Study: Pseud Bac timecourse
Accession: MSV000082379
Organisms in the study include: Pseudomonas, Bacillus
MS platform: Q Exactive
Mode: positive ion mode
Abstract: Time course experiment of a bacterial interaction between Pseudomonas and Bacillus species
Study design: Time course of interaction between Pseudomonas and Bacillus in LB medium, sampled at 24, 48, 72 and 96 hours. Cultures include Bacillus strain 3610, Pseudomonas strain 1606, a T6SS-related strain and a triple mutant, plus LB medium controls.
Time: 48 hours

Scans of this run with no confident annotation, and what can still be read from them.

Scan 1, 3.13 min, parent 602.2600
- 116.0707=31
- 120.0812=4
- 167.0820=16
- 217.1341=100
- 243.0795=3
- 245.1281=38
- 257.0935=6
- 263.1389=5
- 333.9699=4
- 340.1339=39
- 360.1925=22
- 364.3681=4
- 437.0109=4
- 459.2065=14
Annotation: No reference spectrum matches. No formula scored well. By mass alone: 167.0820 C8H11N2O2+, 116.0707 C5H10NO2+.

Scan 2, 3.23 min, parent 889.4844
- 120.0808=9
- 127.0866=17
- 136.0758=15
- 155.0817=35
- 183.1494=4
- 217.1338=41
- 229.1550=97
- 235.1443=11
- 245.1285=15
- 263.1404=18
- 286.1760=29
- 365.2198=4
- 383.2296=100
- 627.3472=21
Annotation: [M+H]+ of C46H64N8O10; a weak lead is CCC(C)C(NC(=O)C1CCCN1C(=O)CNC(=O)C1CCCN1C(=O)C(Cc1ccccc1)NC(=O)C1CCCN1C(=O)C(Cc1ccc(O)cc1)NC(=O)C(N)C(C)C)C(=O)O or something close to it. Confidence 0.51.
Fragment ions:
- 286.1760 C13H24N3O4+
- 263.1404 C14H19N2O3+
- 245.1285 C14H17N2O2+
- 235.1443 C13H19N2O2+
- 229.1550 C11H21N2O3+
- 217.1338 C13H17N2O+
- 183.1494 C10H19N2O+
- 155.0817 C7H11N2O2+
- 136.0758 C8H10NO+
- 127.0866 C6H11N2O+
- 120.0808 C8H10N+
Possible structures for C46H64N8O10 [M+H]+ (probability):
- CCC(C)C(NC(=O)C1CCCN1C(=O)CNC(=O)C1CCCN1C(=O)C(Cc1ccccc1)NC(=O)C1CCCN1C(=O)C(Cc1ccc(O)cc1)NC(=O)C(N)C(C)C)C(=O)O 0.37
- CCC(C)C(NC(=O)C1CCCN1C(=O)CNC(=O)C1CCCN1C(=O)C(Cc1ccccc1)NC(=O)C1CCCN1C(=O)C(NC(=O)C(N)Cc1ccc(O)cc1)C(C)C)C(=O)O (in silico) 0.03
- not listed 0.60

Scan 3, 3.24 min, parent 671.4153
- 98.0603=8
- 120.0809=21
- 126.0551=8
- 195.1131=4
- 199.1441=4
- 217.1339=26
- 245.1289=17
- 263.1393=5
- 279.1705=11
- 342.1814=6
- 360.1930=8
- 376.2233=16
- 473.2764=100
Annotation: [M+H]+ of C35H54N6O7; a weak lead is CC(C)CC(NC(=O)C(Cc1ccccc1)NC(=O)C1CCCN1C(=O)C1CCCN1C(=O)C(NC(=O)C(N)C(C)C)C(C)C)C(=O)O or something close to it. Class: Polypeptides. Confidence 0.56.
Fragment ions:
- 473.2764 C25H37N4O5+
- 376.2233 C20H30N3O4+
- 360.1930 C19H26N3O4+
- 342.1814 C19H24N3O3+
- 279.1705 C15H23N2O3+
- 263.1393 C14H19N2O3+
- 245.1289 C14H17N2O2+
- 217.1339 C13H17N2O+
- 126.0551 C6H8NO2+
- 120.0809 C8H10N+
- 98.0603 C5H8NO+
Possible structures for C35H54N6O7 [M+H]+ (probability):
- CC(C)CC(NC(=O)C(Cc1ccccc1)NC(=O)C1CCCN1C(=O)C1CCCN1C(=O)C(NC(=O)C(N)C(C)C)C(C)C)C(=O)O 0.56
- CCC(C)C(NC(=O)C(Cc1ccccc1)NC(=O)C1CCCN1C(=O)C1CCCN1C(=O)C(NC(=O)C(N)C(C)C)C(C)C)C(=O)O (in silico) 0.05
- not listed 0.39

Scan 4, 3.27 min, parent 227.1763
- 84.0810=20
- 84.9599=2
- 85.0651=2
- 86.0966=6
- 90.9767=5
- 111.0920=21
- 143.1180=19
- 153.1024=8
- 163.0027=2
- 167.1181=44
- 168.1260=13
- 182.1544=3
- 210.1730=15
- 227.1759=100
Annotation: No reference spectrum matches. Formula candidates: C12H23N2O2+ 0.36. By mass alone: 167.1181 C9H15N2O+, 153.1024 C8H13N2O+, 143.1180 C7H15N2O+, 111.0920 C6H11N2+, 86.0966 C5H12N+, 84.0810 C5H10N+. Possible markers: 84.0810 (lysine or pipecolate immonium).

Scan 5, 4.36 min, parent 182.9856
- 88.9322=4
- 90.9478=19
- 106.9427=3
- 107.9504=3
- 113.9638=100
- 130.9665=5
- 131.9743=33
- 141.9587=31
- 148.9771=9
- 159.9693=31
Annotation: Reads as inorganic or metal-containing ion. Confidence 0.80.

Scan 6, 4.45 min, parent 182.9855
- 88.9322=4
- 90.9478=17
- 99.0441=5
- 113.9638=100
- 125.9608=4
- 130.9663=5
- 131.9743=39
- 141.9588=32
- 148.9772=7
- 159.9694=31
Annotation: Reads as inorganic or metal-containing ion. Confidence 0.80.

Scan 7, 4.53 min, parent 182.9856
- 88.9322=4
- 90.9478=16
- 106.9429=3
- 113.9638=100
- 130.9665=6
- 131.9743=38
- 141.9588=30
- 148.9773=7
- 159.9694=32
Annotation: Reads as inorganic or metal-containing ion. Confidence 0.80.

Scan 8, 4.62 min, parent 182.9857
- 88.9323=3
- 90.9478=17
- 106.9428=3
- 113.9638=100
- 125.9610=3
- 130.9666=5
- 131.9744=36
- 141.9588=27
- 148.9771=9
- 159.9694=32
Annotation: Reads as inorganic or metal-containing ion. Confidence 0.80.

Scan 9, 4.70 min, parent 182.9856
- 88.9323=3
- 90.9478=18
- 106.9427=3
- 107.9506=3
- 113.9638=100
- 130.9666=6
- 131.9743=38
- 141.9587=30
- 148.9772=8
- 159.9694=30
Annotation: Reads as inorganic or metal-containing ion. Confidence 0.80.

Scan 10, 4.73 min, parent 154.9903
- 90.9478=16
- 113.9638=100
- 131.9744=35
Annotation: Reads as inorganic or metal-containing ion. Confidence 0.80.

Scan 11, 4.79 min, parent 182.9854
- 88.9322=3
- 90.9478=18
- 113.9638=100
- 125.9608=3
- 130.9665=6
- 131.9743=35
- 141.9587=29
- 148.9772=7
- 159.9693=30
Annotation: Reads as inorganic or metal-containing ion. Confidence 0.80.

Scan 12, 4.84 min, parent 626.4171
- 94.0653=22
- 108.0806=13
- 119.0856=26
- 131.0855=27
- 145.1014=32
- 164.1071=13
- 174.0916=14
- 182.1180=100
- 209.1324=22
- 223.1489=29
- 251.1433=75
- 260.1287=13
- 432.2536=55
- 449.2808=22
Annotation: Best ion formula, uncertain: C36H56N3O6+. Confidence 0.81.
Fragment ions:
- 449.2808 C28H37N2O3+
- 260.1287 C15H18NO3+
- 251.1433 C18H19O+
- 223.1489 C17H19+
- 209.1324 C16H17+
- 182.1180 C10H16NO2+
- 174.0916 C11H12NO+
- 164.1071 C10H14NO+
- 145.1014 C11H13+
- 131.0855 C10H11+
- 119.0856 C9H11+
- 108.0806 C7H10N+
- 94.0653 C6H8N+

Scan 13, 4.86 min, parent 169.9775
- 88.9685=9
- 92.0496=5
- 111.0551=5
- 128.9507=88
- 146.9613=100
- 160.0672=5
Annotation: Reads as inorganic or metal-containing ion. Confidence 0.80.

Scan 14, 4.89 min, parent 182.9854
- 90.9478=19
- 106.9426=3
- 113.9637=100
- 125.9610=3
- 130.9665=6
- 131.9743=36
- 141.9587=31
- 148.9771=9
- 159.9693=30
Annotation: Reads as inorganic or metal-containing ion. Confidence 0.80.

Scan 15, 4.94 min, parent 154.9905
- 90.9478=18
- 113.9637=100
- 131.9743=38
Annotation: Reads as inorganic or metal-containing ion. Confidence 0.80.
